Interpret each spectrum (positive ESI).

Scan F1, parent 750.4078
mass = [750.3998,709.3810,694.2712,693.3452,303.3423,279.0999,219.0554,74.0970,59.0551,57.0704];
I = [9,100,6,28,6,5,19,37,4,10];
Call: By mass alone: 74.0970 C4H12N+, 57.0704 C4H9+. Eluted at 390 s.

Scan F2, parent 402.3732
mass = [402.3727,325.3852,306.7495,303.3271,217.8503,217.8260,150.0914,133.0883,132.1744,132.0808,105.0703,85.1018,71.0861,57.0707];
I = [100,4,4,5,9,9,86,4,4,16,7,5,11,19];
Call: Best ion formula, uncertain: C27H48NO+. Estimated probability 0.90. Eluted at 395 s.
Peak assignments: 402.3727 C27H48NO+ precursor; 150.0914 C9H12NO+; 132.0808 C9H10N+; 105.0703 C8H9+; 85.1018 C6H13+; 71.0861 C5H11+; 57.0707 C4H9+

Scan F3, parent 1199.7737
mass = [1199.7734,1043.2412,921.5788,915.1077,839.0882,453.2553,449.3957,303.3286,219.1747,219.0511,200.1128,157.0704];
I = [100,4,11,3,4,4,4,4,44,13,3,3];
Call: [M+Na]+ of C73H108O12, probably Antioxidant 1010, CC(C)(C)c1cc(CCC(=O)OCC(COC(=O)CCc2cc(C(C)(C)C)c(O)c(C(C)(C)C)c2)(COC(=O)CCc2cc(C(C)(C)C)c(O)c(C(C)(C)C)c2)COC(=O)CCc2cc(C(C)(C)C)c(O)c(C(C)(C)C)c2)cc(C(C)(C)C)c1O. A better scan would help confirm this. Estimated probability 0.89. Eluted at 396 s.
Structure candidates for C73H108O12 [M+Na]+, most likely first: Antioxidant 1010, CC(C)(C)c1cc(CCC(=O)OCC(COC(=O)CCc2cc(C(C)(C)C)c(O)c(C(C)(C)C)c2)(COC(=O)CCc2cc(C(C)(C)C)c(O)c(C(C)(C)C)c2)COC(=O)CCc2cc(C(C)(C)C)c(O)c(C(C)(C)C)c2)cc(C(C)(C)C)c1O, p=89%; something else, p=11%
Peak assignments: 1199.7734 C73H108NaO12+ precursor; 219.1747 C15H23O+ (*Cc1cc(C(C)(C)C)c(O)c(C(C)(C)C)c1); 219.0511 C8H11O7+

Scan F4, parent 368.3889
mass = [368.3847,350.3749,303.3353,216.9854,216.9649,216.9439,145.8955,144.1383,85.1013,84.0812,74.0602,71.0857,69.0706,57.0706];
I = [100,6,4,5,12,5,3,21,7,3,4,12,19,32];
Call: By mass alone: 144.1383 C8H18NO+, 85.1013 C6H13+, 84.0812 C5H10N+, 74.0602 C3H8NO+, 71.0857 C5H11+. Eluted at 401 s.

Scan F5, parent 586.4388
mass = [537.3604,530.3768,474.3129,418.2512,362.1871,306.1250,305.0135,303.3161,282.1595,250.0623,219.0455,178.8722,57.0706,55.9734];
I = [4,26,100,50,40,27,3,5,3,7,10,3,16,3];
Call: C36H61NO3P+; most likely C36H60NO3P as [M+H]+. No structure assigned. Eluted at 415 s.

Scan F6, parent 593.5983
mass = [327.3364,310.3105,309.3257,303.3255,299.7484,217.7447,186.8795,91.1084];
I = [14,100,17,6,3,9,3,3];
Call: Likely CCCCCCCCCCCCCCCCCC(=O)NCCNC(=O)CCCCCCCCCCCCCCCCC or a close isomer (C38H76N2O2, [M+H]+). Likely class: Fatty Acyls. Estimated probability 0.74. Eluted at 417 s.
Structure candidates for C38H76N2O2 [M+H]+, most likely first: CCCCCCCCCCCCCCCCCC(=O)NCCNC(=O)CCCCCCCCCCCCCCCCC, p=74%; something else, p=26%
Peak assignments: 310.3105 C20H40NO+

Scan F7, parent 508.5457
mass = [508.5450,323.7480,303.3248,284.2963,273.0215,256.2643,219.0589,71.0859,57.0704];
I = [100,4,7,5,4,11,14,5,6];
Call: The ion is C34H70NO+. A better scan would help confirm this. Eluted at 423 s.

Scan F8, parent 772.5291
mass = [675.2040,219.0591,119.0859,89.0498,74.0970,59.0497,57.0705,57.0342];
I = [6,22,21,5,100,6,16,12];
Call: By mass alone: 119.0859 C9H11+, 74.0970 C4H12N+, 59.0497 C3H7O+. Eluted at 423 s.

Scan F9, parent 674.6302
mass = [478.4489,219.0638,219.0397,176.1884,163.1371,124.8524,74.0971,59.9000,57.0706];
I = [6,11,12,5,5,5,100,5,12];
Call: By mass alone: 74.0971 C4H12N+. Candidate ion formulas, none certain: C40H84NO6+ (score 0.19, explains 31%); C44H81N3Na+ (score 0.12, explains 31%). Eluted at 427 s.

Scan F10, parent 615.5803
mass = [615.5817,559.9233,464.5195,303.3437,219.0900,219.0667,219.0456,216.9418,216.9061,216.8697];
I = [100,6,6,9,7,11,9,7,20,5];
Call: The ion is C38H76N2NaO2+. This ion alone may not settle the call. Eluted at 429 s.

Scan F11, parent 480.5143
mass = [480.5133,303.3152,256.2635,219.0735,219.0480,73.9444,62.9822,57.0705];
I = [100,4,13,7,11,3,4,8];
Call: Best ion formula, uncertain: C32H66NO+. Eluted at 438 s.

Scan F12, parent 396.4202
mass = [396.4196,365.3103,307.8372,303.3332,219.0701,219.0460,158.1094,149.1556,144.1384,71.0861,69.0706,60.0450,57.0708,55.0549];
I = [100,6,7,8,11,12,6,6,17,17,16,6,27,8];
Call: C26H54NO+; most likely C26H53NO as [M+H]+. No structure assigned. Estimated probability 0.77. Eluted at 442 s.
Structure candidates for C26H53NO [M+H]+, most likely first: N-octadecyloctanamide, CCCCCCCCCCCCCCCCCCNC(=O)CCCCCCC, p=13%; something else, p=87%
Peak assignments: 396.4196 C26H54NO+ precursor; 144.1384 C8H18NO+; 71.0861 C5H11+; 69.0706 C5H9+; 60.0450 C2H6NO+; 57.0708 C4H9+; 55.0549 C4H7+

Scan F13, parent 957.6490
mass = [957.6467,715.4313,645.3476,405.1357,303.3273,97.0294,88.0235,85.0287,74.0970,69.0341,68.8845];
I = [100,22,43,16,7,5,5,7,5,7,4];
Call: By mass alone: 85.0287 C4H5O2+, 74.0970 C4H12N+, 69.0341 C4H5O+. Eluted at 452 s.

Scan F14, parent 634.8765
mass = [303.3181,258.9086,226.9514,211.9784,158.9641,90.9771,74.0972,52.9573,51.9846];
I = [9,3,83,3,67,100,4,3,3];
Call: Reads as inorganic or metal-containing ion. Estimated probability 0.80. Eluted at 453 s.

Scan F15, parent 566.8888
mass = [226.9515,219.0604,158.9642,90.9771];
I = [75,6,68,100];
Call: Reads as inorganic or metal-containing ion. Estimated probability 0.80. Eluted at 453 s.

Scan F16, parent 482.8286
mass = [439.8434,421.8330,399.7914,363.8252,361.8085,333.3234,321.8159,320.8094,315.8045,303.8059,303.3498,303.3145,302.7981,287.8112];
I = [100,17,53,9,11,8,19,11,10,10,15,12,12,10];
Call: Reads as inorganic or metal-containing ion. Estimated probability 0.80. Eluted at 455 s.

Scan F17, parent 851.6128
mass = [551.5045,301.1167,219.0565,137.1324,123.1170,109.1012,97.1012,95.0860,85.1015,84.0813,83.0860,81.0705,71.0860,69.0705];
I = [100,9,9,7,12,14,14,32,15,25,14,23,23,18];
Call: Tentatively CCCCCCCCCCCCCCCCC(=O)OCC(COP(=O)(O)OCC(O)COC(=O)C(N)CCCCN)OC(=O)CCCCCCCCCCCCCC or a related isomer (C44H87N2O11P, [M+H]+). Estimated probability 0.52. Eluted at 456 s.
Structure candidates for C44H87N2O11P [M+H]+, most likely first: CCC(C)CCCCCCCCCCCCC(=O)OCC(COP(=O)(O)OCC(O)COC(=O)C(N)CCCCN)OC(=O)CCCCCCCCCCC(C)CC, p=29%; CCCCCCCCCCCCCCCC(=O)OCC(COP(=O)(O)OCC(O)COC(=O)C(N)CCCCN)OC(=O)CCCCCCCCCCCCCCC, p=17%; CCCCCCCCCCCCCCCCC(=O)OCC(COP(=O)(O)OCC(O)COC(=O)C(N)CCCCN)OC(=O)CCCCCCCCCCCCCC, p=13%; something else, p=41%
Peak assignments: 551.5045 C35H67O4+; 301.1167 C9H22N2O7P+; 137.1324 C10H17+; 123.1170 C9H15+; 109.1012 C8H13+; 97.1012 C7H13+; 95.0860 C7H11+; 85.1015 C6H13+; 84.0813 C5H10N+; 83.0860 C6H11+; 81.0705 C6H9+; 71.0860 C5H11+; 69.0705 C5H9+

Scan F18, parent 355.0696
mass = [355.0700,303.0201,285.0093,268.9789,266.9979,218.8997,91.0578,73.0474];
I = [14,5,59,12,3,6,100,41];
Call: Reads as siloxane background ion. Estimated probability 0.95. Eluted at 481 s.

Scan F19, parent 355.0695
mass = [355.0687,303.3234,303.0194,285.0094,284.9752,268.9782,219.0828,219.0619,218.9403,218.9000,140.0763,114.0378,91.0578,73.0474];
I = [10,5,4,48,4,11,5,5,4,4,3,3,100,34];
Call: Reads as siloxane background ion. Estimated probability 0.95. Eluted at 521 s.

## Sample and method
Organism: Staphylococcus
MS platform: Q Exactive HF
Preparation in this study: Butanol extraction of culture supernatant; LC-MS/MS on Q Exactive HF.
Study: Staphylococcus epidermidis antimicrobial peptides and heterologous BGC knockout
